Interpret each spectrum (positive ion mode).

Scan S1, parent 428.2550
**very strong (above 70% of base peak)** 428.257
**strong (30-70%)** 86.097
**medium (10-30%)** 98.084, 120.081, 155.117, 279.169
**weak (below 10%)** 97.076, 111.092, 113.107, 114.115, 116.071, 124.080, 179.071, 369.379
Result: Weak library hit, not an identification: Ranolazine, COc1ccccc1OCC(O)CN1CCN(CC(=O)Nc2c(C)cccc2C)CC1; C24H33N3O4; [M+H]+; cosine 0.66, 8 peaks. Candidate ion formulas, none certain: C24H34N3O4+, score 0.10. By mass alone: 120.081 C8H10N+, 116.071 C5H10NO2+, 113.107 C6H13N2+, 111.092 C6H11N2+, 97.076 C5H9N2+, 86.097 C5H12N+. Possible markers: 120.081 (phenylalanine immonium), 86.097 (leucine or isoleucine immonium). Retention time: 173 s.

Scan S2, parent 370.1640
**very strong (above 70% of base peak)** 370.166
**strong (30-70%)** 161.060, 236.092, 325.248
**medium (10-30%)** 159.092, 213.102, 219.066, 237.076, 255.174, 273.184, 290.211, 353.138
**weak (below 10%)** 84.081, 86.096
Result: Best ion formula, uncertain: C21H24NO5+. Confidence 0.80. Retention time: 194 s.
Peaks: 84.081: C5H10N+ | 86.096: C5H12N+ | 161.060: C10H9O2+ | 219.066: C12H11O4+ loss of C9H13NO | 236.092: C12H14NO4+ loss of C9H10O | 237.076: C12H13O5+ loss of C9H11N | 255.174: C18H23O+ loss of C3HNO4 | 353.138: C21H21O5+ loss of NH3 | 370.166: precursor

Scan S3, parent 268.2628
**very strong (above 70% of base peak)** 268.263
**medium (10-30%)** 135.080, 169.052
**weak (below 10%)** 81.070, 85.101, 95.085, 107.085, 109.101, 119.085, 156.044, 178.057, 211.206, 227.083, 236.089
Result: Ion formula C17H34NO+; adduct and structure open. May be an in-source fragment. Retention time: 268 s.

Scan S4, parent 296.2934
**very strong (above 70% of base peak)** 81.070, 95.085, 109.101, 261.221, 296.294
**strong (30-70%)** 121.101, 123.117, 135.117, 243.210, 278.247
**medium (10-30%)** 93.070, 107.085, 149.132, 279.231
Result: Best ion formula, uncertain: C19H38NO+. A better scan would help confirm this. Confidence 0.77. Retention time: 301 s.
Peaks: 81.070: C6H9+ | 93.070: C7H9+ | 95.085: C7H11+ | 107.085: C8H11+ loss of C11H27NO | 109.101: C8H13+ loss of C11H25NO | 121.101: C9H13+ loss of C10H25NO | 123.117: C9H15+ loss of C10H23NO | 135.117: C10H15+ loss of C9H23NO | 149.132: C11H17+ loss of C8H21NO | 296.294: precursor

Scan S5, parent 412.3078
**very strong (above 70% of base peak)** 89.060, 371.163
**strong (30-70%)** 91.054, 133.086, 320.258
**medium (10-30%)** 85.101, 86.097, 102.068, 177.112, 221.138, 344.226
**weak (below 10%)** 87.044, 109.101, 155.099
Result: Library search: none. No formula scored well. By mass alone: 133.086 C6H13O3+, 109.101 C8H13+, 91.054 C7H7+, 89.060 C4H9O2+, 87.044 C4H7O2+, 86.097 C5H12N+, 85.101 C6H13+. Possible markers: 133.086 (polyethylene glycol unit), 91.054 (benzyl or tropylium), 89.060 (polyethylene glycol unit). Retention time: 323 s.

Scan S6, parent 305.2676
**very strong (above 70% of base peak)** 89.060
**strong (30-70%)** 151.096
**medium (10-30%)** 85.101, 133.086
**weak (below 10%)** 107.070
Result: [M+H]+ of C17H36O4; probably 2-[2-(2-undecoxyethoxy)ethoxy]ethanol, CCCCCCCCCCCOCCOCCOCCO or a near isomer. Likely class: Organooxygen compounds. Confidence 0.71. Retention time: 329 s.
Possible structures for C17H36O4 [M+H]+ (probability): 2-[2-(2-undecoxyethoxy)ethoxy]ethanol, CCCCCCCCCCCOCCOCCOCCO 71% | 2-[2-[2-(8-methyldecoxy)ethoxy]ethoxy]ethanol, CCC(C)CCCCCCCOCCOCCOCCO 3% | other 26%
Peaks: 85.101: C6H13+ | 107.070: C4H11O3+ loss of C13H26O | 151.096: C6H15O4+ loss of C11H22

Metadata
Organism: Homo sapiens
Instrument: Q Exactive
Method: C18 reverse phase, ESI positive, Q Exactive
Extract: methanol-water (1:1)
Material: tooth powder
Clinical group: no disease reported
Title: phase2 1000 teeth
